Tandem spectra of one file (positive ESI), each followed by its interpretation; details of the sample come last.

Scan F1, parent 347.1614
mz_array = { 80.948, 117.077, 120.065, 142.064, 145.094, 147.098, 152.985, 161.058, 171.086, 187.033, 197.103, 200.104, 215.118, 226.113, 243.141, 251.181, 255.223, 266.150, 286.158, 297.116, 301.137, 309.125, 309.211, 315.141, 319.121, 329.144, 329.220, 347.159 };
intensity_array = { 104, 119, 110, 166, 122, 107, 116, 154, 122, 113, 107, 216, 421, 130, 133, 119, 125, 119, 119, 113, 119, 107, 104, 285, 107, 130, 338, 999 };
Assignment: Ion formula probably C18H23N2O5+. A better scan would help confirm this. tR 4.3 min.

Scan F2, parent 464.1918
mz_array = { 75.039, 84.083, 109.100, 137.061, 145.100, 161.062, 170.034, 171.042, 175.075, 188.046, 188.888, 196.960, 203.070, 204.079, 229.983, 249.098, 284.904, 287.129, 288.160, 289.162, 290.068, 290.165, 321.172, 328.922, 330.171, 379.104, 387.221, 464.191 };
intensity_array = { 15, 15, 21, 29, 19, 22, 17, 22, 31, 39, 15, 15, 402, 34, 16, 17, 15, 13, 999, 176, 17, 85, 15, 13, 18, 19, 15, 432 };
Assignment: The ion is C23H30NO9+. tR 4.3 min.

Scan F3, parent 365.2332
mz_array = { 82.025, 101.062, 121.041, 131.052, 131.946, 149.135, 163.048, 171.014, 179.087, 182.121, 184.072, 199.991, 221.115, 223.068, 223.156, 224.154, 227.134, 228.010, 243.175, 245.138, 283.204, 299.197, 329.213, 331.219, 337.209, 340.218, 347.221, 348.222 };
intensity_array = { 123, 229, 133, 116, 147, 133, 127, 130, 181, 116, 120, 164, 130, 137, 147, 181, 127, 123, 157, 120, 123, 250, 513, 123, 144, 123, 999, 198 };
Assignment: The ion is C21H33O5+. A better scan would help confirm this. Much of the strong signal is not assigned to this ion. tR 4.3 min.

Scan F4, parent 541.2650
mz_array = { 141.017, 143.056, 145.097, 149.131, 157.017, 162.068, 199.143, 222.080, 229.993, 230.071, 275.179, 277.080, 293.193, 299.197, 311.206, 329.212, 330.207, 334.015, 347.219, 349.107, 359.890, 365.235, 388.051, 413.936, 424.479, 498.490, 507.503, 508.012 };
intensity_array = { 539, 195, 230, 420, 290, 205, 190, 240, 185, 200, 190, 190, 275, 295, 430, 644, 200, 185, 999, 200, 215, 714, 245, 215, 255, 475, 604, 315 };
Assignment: Ion formula probably C27H41O11+. A better scan would help confirm this. Much of the strong signal is not assigned to this ion. tR 4.3 min.

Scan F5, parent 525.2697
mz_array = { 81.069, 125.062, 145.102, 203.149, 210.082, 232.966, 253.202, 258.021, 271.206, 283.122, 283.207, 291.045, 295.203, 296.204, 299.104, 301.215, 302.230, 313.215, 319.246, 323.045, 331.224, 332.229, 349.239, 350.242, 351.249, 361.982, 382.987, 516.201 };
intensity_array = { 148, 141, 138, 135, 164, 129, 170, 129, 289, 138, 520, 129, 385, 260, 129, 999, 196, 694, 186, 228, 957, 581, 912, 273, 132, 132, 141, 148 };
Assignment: Ion formula probably C27H41O10+. A better scan would help confirm this. tR 4.4 min.

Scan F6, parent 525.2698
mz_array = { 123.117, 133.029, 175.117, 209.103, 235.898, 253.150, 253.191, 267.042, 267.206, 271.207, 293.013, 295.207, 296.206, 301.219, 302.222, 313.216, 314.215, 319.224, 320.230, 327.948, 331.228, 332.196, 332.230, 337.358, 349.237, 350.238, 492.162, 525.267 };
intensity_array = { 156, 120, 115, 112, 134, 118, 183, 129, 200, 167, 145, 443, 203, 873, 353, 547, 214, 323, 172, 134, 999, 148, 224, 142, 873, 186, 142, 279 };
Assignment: Ion formula probably C27H41O10+. A better scan would help confirm this. tR 4.4 min.

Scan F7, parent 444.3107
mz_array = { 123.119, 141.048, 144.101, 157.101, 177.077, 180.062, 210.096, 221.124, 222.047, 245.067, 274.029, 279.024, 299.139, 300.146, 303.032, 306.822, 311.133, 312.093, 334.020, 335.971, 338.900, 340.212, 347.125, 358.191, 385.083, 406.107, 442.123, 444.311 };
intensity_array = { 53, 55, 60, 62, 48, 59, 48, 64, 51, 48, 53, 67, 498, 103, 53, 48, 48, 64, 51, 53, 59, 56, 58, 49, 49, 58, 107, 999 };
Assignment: Ion formula probably C27H42NO4+. tR 4.4 min.

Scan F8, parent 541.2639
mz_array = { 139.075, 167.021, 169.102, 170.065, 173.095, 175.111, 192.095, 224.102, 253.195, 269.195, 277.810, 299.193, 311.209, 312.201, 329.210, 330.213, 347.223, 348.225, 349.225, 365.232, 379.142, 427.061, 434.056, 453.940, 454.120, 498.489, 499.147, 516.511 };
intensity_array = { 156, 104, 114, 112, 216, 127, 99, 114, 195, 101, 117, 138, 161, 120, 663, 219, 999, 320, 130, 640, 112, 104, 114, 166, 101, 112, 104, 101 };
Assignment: C27H41O11+; most likely C27H40O11 as [M+H]+. No structure assigned. tR 4.4 min.

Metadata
Organism or sample type: Homo sapiens
MS platform: maXis 4G
Preparation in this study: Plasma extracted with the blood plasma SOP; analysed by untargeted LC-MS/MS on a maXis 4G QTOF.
Material: blood plasma
Clinical group: healthy
Project: Nobel twin study blood plasma
Tags: blood, serum, twins, NAFLD, Cirrhosis
